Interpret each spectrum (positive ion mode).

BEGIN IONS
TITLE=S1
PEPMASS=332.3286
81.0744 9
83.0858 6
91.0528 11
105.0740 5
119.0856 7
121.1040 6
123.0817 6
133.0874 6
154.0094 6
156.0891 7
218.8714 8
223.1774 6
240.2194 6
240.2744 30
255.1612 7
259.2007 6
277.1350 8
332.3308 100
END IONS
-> Ion formula probably C23H42N+. A better scan would help confirm this. Eluted at 465 s.

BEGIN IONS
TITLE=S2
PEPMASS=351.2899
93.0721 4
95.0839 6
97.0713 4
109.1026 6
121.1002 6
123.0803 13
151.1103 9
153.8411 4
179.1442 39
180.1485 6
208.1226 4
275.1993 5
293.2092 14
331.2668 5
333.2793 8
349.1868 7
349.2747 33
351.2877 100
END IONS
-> Small ions: 109.1026 C8H13+. Eluted at 471 s.

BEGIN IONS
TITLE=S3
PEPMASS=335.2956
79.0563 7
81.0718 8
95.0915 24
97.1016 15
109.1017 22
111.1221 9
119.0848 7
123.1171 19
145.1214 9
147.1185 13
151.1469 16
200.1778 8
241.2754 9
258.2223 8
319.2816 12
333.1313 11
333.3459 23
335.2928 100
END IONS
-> Small ions: 147.1185 C11H15+, 123.1171 C9H15+, 109.1017 C8H13+, 97.1016 C7H13+. Eluted at 479 s.

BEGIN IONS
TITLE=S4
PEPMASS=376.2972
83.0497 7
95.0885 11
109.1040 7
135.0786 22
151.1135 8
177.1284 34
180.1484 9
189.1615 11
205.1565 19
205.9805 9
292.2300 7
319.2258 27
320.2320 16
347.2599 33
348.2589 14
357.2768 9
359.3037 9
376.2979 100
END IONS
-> Small ions: 151.1135 C10H15O+. Eluted at 491 s.

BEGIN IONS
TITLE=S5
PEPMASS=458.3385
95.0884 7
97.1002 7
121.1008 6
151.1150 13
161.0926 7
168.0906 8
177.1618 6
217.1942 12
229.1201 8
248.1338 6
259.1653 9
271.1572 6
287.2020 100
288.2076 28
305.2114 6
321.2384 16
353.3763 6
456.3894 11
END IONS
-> Small ions: 161.0926 C6H13N2O3+. Eluted at 494 s.

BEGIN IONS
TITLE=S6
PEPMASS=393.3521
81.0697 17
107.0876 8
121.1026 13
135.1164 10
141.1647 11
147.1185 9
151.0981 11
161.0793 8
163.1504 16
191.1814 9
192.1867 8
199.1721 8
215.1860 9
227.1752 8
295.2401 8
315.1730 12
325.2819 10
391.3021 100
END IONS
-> Small ions: 147.1185 C11H15+, 141.1647 C10H21+, 121.1026 C9H13+, 81.0697 C6H9+. Eluted at 495 s.

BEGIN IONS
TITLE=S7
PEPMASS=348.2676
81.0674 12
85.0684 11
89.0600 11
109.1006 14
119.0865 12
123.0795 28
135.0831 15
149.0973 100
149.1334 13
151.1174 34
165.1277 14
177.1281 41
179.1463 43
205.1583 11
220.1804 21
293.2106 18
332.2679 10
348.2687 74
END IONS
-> Small ions: 149.1334 C11H17+, 149.0973 C10H13O+, 119.0865 C9H11+, 89.0600 C4H9O2+. Eluted at 498 s.

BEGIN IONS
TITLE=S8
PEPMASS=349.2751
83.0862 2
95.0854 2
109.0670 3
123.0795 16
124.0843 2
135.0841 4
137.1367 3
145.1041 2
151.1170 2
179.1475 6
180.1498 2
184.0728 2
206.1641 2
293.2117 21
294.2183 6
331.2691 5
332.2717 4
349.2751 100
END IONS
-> Ion formula probably C22H37O3+. A better scan would help confirm this. Eluted at 506 s.

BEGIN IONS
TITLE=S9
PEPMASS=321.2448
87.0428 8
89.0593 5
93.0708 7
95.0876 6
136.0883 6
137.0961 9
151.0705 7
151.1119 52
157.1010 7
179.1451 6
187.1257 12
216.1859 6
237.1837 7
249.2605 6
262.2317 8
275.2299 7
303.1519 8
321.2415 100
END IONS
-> Small ions: 93.0708 C7H9+, 89.0593 C4H9O2+. Eluted at 519 s.

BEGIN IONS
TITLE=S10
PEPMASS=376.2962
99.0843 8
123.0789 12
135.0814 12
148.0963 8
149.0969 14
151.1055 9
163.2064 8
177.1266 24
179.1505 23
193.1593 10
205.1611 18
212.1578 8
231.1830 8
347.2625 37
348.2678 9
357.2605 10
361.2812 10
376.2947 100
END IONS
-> Small ions: 135.0814 C9H11O+. Eluted at 523 s.

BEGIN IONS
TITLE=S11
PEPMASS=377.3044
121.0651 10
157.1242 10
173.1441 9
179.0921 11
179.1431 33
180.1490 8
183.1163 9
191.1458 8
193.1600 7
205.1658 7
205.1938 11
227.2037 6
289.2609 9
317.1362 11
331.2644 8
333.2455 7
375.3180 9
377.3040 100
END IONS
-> Ion formula probably C24H41O3+. Eluted at 530 s.

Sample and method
Source: Homo sapiens
MS platform: maXis
Study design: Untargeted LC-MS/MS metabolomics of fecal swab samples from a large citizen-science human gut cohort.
Material: feces
Clinical group: unhealthy (not otherwise specified)
Extract: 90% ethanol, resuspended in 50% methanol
Data set: AmericanGut3K dataset
Tags: Fecal
